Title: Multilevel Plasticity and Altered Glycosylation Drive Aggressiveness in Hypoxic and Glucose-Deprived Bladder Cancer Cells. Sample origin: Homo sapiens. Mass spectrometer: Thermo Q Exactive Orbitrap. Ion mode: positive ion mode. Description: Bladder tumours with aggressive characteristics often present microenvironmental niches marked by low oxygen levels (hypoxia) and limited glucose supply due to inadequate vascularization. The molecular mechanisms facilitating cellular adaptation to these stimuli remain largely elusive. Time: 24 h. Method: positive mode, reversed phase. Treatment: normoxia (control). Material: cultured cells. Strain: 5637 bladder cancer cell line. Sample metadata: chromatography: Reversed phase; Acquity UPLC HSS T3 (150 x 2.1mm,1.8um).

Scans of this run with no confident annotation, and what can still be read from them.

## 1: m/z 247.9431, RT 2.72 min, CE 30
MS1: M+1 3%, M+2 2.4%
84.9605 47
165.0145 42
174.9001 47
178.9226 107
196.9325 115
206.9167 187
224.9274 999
Likely inorganic or metal-containing ion. Estimated probability 0.80.

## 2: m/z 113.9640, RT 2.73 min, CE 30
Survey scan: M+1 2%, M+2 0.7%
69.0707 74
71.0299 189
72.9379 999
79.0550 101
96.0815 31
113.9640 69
Formula: undetermined. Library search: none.

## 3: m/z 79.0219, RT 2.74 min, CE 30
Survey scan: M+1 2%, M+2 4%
56.9657 67
61.0115 285 C2H5S+ loss of H2O
62.0193 75
62.9908 31
63.9986 959
79.0220 999 C2H7OS+ precursor
Ion formula probably C2H7OS+. Estimated probability 0.90.
Structure candidates for C2H6OS [M+H]+, most likely first: Dimethyl sulfoxide, C[S+](C)[O-], p=0.41; 2-Mercaptoethanol, OCCS, p=0.04; something else, p=0.55

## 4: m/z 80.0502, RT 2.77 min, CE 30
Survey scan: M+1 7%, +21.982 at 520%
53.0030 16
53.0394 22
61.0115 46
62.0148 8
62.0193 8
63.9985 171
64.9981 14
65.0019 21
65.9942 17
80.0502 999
Mass differences fit HCN to 53.0394. By mass alone: 53.0394 C4H5+. Formula: undetermined. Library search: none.

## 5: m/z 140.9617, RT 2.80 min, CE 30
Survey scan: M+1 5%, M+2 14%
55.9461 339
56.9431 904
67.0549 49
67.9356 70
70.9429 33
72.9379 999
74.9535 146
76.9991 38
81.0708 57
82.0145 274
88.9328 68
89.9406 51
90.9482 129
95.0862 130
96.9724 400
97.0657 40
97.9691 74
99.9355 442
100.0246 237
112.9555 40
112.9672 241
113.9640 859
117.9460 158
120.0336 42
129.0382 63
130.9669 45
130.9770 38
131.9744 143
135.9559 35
Likely inorganic or metal-containing ion. Estimated probability 0.80.

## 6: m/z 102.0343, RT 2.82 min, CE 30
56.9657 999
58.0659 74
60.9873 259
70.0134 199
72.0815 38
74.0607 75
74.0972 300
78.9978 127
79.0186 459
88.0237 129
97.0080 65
Formula: undetermined. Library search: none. The spectrum may be mixed.

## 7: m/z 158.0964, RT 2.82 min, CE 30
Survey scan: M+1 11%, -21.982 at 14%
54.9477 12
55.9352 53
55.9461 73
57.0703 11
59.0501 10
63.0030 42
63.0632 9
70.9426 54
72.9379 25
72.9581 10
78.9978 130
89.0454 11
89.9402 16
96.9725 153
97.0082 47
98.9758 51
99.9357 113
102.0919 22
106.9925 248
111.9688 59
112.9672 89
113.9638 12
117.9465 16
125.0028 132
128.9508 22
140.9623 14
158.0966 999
Ion formula probably C11H12N+. May be an in-source fragment.

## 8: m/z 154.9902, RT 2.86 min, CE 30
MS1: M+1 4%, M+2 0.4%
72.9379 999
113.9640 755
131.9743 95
Likely inorganic or metal-containing ion. Estimated probability 0.80.

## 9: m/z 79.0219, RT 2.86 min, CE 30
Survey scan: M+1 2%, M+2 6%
56.9657 48
61.0115 304 C2H5S+ loss of H2O
62.0193 78
62.9908 30
63.9986 973
79.0220 999 C2H7OS+ precursor
Ion formula probably C2H7OS+. Estimated probability 0.90.
Structure candidates for C2H6OS [M+H]+, most likely first: Dimethyl sulfoxide, C[S+](C)[O-], p=0.41; 2-Mercaptoethanol, OCCS, p=0.04; something else, p=0.55

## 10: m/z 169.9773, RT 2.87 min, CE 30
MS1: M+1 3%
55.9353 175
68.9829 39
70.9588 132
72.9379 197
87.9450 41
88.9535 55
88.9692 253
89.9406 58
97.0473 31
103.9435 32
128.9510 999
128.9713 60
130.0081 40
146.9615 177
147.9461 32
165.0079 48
Likely inorganic or metal-containing ion. Estimated probability 0.80.

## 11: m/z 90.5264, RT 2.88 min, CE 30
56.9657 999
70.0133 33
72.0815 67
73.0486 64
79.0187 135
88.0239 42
Formula: undetermined. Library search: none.

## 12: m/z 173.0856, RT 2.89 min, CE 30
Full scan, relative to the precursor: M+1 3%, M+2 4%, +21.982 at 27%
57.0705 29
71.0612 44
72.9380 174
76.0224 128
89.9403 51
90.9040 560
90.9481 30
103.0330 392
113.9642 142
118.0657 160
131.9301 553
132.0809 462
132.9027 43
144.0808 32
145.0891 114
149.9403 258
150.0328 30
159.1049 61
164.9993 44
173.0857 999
Ion formula probably C6H13N4S+. Some main peaks are unassigned, so the spectrum may be mixed.

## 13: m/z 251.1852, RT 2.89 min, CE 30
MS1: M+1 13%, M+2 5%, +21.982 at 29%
57.0345 78 C3H5O+
59.0500 999 C3H7O+
98.9853 39
164.9926 53
165.0471 49
219.7635 37
[M+H]+ of C12H26O5; best candidate, uncertain: Tetrapropylene glycol, CC(O)COC(C)COC(C)COC(C)CO. Estimated probability 0.51.
Structure candidates for C12H26O5 [M+H]+, most likely first: Tetrapropylene glycol, CC(O)COC(C)COC(C)COC(C)CO, p=0.51; CC(O)COCC(C)OC(C)COCC(C)O, p=0.07; 1-[2-[2-(2-hydroxypropoxy)propoxy]propoxy]propan-2-ol, CC(O)COCC(C)OCC(C)OCC(C)O, p=0.06; 3-[3-[3-(3-hydroxypropoxy)propoxy]propoxy]propan-1-ol, OCCCOCCCOCCCOCCCO, p=0.04; something else, p=0.32

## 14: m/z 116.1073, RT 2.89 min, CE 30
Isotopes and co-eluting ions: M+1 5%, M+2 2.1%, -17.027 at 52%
56.9657 999
57.0343 56 C3H5O+ loss of C3H9N
62.0193 55
70.0659 338 C4H8N+ loss of C2H6O
71.0863 101 C5H11+ loss of CH3NO
72.0286 513
72.0452 315 C3H6NO+ loss of C3H8
72.9379 213
74.0609 120 C3H8NO+ loss of C3H6
74.0972 334 C4H12N+ loss of C2H2O
75.0269 65
76.0584 52
88.0763 569 C4H10NO+ loss of C2H4
92.9998 73
100.0761 91 C5H10NO+ loss of CH4
116.1073 612 C6H14NO+ precursor
Ion formula C6H14NO+; adduct and structure open. Estimated probability 0.95.

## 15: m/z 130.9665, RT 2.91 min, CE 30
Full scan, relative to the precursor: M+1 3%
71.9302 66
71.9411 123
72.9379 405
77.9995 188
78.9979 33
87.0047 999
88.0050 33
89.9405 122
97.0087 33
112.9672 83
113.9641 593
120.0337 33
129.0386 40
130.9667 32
Likely inorganic or metal-containing ion. Estimated probability 0.80.

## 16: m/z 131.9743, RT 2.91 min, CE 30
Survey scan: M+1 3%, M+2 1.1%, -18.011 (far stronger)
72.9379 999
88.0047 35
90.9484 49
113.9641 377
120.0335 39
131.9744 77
Likely inorganic or metal-containing ion. Estimated probability 0.80.
